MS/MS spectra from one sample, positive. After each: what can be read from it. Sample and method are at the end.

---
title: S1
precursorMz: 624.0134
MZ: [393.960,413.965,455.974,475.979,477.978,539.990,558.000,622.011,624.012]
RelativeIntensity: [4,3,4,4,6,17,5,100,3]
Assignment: Reads as inorganic or metal-containing ion. Elutes at 608 s.

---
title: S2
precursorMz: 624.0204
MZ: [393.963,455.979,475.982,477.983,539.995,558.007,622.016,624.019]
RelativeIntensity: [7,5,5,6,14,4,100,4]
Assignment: Reads as inorganic or metal-containing ion. Elutes at 539 s.

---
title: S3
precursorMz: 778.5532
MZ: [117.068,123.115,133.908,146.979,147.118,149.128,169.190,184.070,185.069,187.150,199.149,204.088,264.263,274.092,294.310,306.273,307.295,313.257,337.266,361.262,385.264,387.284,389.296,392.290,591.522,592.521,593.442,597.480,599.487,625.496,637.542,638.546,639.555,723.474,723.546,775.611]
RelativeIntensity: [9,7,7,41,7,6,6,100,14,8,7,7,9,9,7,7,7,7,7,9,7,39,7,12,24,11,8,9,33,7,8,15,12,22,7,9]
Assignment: Best ion formula, uncertain: C41H81NO10P+. This scan alone may not settle the call. Elutes at 599 s.
Peaks:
- 147.118: C11H15+
- 187.150: C14H19+
- 199.149: C15H19+
- 204.088: C8H14NO5+
- 274.092: C11H16NO7+
- 392.290: C20H43NO4P+
- 599.487: C35H67O7+ (loss of C6H14NO3P)
- 625.496: C37H70O5P+ (loss of C4H11NO5)
- 637.542: C39H73O6+ (loss of C2H8NO4P)
- 638.546: C35H77NO6P+ (loss of C6H4O4)
- 639.555: C39H75O6+ (loss of C2H6NO4P)

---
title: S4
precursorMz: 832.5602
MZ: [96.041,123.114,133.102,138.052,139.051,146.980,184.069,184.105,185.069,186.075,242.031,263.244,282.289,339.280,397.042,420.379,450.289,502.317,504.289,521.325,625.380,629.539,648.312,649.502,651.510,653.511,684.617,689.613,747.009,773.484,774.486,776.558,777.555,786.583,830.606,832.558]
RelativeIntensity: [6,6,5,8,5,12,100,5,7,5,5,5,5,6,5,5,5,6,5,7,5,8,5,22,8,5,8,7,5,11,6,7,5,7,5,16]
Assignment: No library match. No formula scored well. Neutral losses: C3H9N to 773.484. Fragments with one fitting formula: 133.102 C10H13+. Elutes at 602 s.

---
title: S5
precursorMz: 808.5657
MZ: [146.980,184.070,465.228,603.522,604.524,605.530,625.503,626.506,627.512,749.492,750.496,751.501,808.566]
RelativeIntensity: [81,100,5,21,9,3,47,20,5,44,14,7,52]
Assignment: Best ion formula, uncertain: C42H83NO11P+. This scan alone may not settle the call. Elutes at 598 s.
Chance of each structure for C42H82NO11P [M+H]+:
- CCCCCCCCCCCCCCCC(=O)OCC(COP(=O)([O-])OCC[N+](C)(C)C)OC(=O)CCCCCCCC1OOC(CCCCCCCC)O1 25%
- something else 75%
Peaks:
- 465.228: C21H38O9P+
- 625.503: C37H69O7+ (loss of C5H14NO4P)
- 749.492: C39H74O11P+ (loss of C3H9N)
- 808.566: C42H83NO11P+ (precursor)

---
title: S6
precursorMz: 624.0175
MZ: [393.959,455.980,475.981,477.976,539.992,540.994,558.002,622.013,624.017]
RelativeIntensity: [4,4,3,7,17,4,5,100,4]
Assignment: Reads as inorganic or metal-containing ion. Elutes at 589 s.

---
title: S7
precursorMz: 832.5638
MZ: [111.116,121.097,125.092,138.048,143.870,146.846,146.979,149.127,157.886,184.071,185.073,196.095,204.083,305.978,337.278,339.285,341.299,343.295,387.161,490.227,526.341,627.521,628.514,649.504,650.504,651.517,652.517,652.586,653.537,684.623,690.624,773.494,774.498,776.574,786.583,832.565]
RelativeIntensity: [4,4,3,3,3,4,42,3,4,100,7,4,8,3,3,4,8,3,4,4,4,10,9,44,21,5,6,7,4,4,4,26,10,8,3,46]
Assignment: Best ion formula, uncertain: C44H83NO11P+. This scan alone may not settle the call. Elutes at 547 s.
Chance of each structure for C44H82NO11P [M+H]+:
- p-isopgf2-pc, CCCCCCCCCCCCCCCC(=O)OCC(COP(=O)([O-])OCC[N+](C)(C)C)OC(=O)CCCC=CCC1C(O)CC(O)C1C=CC(O)CCCCC 12%
- something else 88%
Peaks:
- 204.083: C15H10N+
- 627.521: C37H71O7+
- 628.514: C36H70NO7+
- 649.504: C39H69O7+ (loss of C5H14NO4P)
- 773.494: C41H74O11P+ (loss of C3H9N)
- 776.574: C42H83NO9P+ (loss of C2O2)
- 832.565: C44H83NO11P+ (precursor)

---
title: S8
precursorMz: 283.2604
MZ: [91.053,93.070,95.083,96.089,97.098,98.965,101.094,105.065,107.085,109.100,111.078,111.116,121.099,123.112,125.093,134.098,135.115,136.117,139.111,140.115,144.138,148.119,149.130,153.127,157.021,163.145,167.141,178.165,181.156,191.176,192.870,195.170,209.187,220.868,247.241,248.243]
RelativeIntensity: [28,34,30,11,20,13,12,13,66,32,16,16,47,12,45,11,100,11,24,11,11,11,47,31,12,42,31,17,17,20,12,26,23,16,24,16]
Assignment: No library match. No formula scored well. Neutral losses: 2 H2O to 247.241. Fragments with one fitting formula: 111.116 C8H15+. Elutes at 566 s.

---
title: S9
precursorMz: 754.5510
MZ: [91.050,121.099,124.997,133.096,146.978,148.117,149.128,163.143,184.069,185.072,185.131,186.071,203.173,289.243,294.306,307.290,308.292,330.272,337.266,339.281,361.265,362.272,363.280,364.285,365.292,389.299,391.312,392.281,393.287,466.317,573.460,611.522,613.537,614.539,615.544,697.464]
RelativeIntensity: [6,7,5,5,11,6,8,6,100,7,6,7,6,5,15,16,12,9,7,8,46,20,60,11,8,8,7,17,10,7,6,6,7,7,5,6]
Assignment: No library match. No formula scored well. Fragments with one fitting formula: 163.143 C7H19N2O2+, 133.096 C5H13N2O2+. Elutes at 640 s.

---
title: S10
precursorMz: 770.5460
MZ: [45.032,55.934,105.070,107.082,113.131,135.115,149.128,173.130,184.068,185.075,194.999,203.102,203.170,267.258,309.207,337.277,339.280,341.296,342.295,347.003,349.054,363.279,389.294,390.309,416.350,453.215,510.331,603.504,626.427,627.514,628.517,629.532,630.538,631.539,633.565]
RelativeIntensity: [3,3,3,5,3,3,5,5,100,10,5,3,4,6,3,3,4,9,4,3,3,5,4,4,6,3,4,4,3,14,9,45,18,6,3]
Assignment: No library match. No formula scored well. Neutral losses: C2H8NO4P to 629.532. Fragments with one fitting formula: 149.128 C6H17N2O2+. Elutes at 607 s.

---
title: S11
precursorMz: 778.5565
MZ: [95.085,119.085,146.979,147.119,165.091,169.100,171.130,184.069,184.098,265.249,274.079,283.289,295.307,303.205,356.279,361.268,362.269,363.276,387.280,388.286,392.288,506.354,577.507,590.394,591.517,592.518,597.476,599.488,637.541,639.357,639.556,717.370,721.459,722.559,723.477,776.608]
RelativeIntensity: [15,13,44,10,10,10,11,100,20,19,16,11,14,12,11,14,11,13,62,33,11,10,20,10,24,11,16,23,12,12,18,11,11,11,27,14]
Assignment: Best ion formula, uncertain: C41H81NO10P+. This scan alone may not settle the call. Elutes at 600 s.
Peaks:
- 95.085: C7H11+
- 119.085: C9H11+
- 165.091: C10H13O2+
- 169.100: C6H18O3P+
- 184.098: C9H14NO3+
- 356.279: C20H38NO4+
- 362.269: C22H36NO3+
- 363.276: C19H39O6+
- 388.286: C24H38NO3+
- 599.488: C35H67O7+ (loss of C6H14NO3P)
- 637.541: C39H73O6+ (loss of C2H8NO4P)
- 639.556: C39H75O6+ (loss of C2H6NO4P)

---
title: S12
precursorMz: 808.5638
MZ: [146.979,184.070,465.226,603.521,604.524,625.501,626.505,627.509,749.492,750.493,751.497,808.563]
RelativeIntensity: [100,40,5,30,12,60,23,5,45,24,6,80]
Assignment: Best ion formula, uncertain: C42H83NO11P+. This scan alone may not settle the call. Elutes at 612 s.
Chance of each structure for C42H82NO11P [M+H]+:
- CCCCCCCCCCCCCCCC(=O)OCC(COP(=O)([O-])OCC[N+](C)(C)C)OC(=O)CCCCCCCC1OOC(CCCCCCCC)O1 24%
- something else 76%
Peaks:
- 465.226: C21H38O9P+
- 603.521: C35H71O7+
- 749.492: C39H74O11P+ (loss of C3H9N)
- 750.493: C38H73NO11P+ (loss of C4H10)
- 808.563: C42H83NO11P+ (precursor)

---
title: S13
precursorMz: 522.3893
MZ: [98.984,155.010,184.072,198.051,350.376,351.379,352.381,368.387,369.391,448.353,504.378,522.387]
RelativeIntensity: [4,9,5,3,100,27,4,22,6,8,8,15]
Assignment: A weak lead: LPE O-22:1, C27H56NO6P, [M+H]+. Elutes at 537 s.
Peaks:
- 155.010: C3H8O5P+
- 184.072: C5H15NO4P+
- 350.376: C24H48N+ (loss of C3H9O6P)
- 368.387: C24H50NO+ (loss of C3H7O5P)
- 448.353: C24H51NO4P+ (loss of C3H6O2)
- 504.378: C27H55NO5P+ (loss of H2O)
- 522.387: C27H57NO6P+ (precursor)

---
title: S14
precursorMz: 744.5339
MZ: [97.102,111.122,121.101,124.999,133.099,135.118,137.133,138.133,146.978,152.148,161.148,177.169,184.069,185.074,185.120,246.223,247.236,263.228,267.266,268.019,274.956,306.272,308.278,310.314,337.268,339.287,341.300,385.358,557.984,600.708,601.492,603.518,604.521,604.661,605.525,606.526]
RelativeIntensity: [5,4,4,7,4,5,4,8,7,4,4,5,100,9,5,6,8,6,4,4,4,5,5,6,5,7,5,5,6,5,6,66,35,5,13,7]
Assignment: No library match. No formula scored well. Neutral losses: C2H8NO4P to 603.518. Fragments with one fitting formula: 135.118 C10H15+, 97.102 C7H13+. Elutes at 594 s.

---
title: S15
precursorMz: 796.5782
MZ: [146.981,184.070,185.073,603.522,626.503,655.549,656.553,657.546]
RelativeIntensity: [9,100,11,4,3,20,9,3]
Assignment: Best ion formula, uncertain: C45H83NO8P+. Elutes at 619 s.

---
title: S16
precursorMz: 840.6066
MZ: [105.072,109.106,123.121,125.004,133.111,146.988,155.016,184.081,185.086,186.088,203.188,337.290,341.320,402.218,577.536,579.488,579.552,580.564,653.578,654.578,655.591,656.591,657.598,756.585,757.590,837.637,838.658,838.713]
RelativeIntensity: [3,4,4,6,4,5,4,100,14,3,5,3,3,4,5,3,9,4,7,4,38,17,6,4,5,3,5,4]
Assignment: Best ion formula, uncertain: C45H88NNaO9P+. Another ion of the same compound would help confirm this. Elutes at 655 s.
Peaks:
- 184.081: C5H14NO6+
- 579.552: C39H72NaO+

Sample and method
Organism or sample type: Homo sapiens
MS platform: maXis
Material: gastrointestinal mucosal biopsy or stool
Method: organic extract, maXis
Data set: Human dataset
